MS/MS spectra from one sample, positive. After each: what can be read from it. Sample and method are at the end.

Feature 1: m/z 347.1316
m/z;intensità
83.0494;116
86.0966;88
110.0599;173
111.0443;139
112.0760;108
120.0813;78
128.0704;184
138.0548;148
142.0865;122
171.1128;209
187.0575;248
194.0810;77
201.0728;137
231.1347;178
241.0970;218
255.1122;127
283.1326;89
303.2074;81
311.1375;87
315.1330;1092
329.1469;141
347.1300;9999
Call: Low-mass fragments fit 142.0865 C7H12NO2+, 112.0760 C6H10NO+, 111.0443 C6H7O2+, 86.0966 C5H12N+, 83.0494 C5H7O+. Formula: undetermined. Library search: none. It comes off at 150 s.

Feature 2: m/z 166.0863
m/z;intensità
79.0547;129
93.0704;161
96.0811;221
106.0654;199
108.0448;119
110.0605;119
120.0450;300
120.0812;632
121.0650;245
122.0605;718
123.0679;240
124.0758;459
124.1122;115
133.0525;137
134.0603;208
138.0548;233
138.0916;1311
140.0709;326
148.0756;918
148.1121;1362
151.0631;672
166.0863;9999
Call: Precursor loses H2O to 148.0756, CO to 138.0916, C2H2O to 124.0758, CH2O2 to 120.0812. Peaks explained: 148.0756 C9H10NO+, 138.0916 C8H12NO+, 122.0605 C7H8NO+. Ion formula C9H12NO2+; adduct and structure open. It comes off at 122 s.

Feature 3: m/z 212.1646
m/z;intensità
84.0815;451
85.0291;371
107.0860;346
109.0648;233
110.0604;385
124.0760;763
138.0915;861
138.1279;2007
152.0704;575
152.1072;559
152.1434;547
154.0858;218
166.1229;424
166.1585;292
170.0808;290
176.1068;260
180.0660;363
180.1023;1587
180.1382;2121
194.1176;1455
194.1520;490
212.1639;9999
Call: Precursor loses CH4O to 180.1382, C2H6O to 166.1229, C2H4O2 to 152.1434. Ion formula C12H22NO2+; adduct and structure open. This scan alone may not settle the call. It comes off at 183 s.

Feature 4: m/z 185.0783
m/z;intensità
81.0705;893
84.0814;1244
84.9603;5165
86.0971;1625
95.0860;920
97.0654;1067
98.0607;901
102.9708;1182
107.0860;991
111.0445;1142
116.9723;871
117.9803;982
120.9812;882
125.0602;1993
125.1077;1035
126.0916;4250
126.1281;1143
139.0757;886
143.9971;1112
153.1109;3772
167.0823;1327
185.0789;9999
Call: Low-mass fragments fit 111.0445 C6H7O2+. Formula: undetermined. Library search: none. It comes off at 114 s.

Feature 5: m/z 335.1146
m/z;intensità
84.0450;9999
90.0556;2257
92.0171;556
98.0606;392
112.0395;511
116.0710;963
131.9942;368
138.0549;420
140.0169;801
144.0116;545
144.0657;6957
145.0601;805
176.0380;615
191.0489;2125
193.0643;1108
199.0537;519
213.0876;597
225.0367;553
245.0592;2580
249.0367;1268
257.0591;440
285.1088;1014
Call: Low-mass fragments fit 144.0657 C6H10NO3+, 116.0710 C5H10NO2+, 112.0395 C5H6NO2+, 90.0556 C3H8NO2+, 84.0450 C4H6NO+. Commonly read as 84.0450 (glutamate or glutamine fragment), though other structures fit. Formula: undetermined. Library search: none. It comes off at 134 s.

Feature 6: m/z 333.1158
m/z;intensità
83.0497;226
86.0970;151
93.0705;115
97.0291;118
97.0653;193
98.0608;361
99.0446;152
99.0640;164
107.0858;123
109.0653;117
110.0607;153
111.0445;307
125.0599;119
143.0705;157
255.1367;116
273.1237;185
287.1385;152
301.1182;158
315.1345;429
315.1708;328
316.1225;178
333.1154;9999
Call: Low-mass fragments fit 143.0705 C7H11O3+, 111.0445 C6H7O2+, 98.0608 C5H8NO+, 97.0653 C6H9O+, 83.0497 C5H7O+. Formula: undetermined. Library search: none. It comes off at 161 s.

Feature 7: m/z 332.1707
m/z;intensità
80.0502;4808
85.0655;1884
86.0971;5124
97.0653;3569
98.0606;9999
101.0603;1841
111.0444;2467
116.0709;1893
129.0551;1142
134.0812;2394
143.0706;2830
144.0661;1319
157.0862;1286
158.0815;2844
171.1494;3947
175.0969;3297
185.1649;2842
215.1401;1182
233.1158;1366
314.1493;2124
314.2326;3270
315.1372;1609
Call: Ion C15H26NO7+, likely [M+H]+ of C15H25NO7; structure open. This scan alone may not settle the call. It comes off at 164 s.

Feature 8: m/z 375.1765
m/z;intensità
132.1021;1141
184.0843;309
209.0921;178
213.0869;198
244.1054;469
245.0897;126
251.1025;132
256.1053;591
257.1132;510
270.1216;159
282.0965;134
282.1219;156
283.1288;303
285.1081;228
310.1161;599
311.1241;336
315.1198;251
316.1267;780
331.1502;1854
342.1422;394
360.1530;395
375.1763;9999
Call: Ion C16H27N2O8+, likely [M+H]+ of C16H26N2O8; structure open. It comes off at 37 s.

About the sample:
Source given for the study: environmental samples
Instrument: Q Exactive
Setting: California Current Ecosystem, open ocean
Extract: solid-phase extraction, PPL cartridge
Material: seawater dissolved organic matter
Project: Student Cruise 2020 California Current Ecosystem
Tags: DOM, Ocean, CCE
Accession: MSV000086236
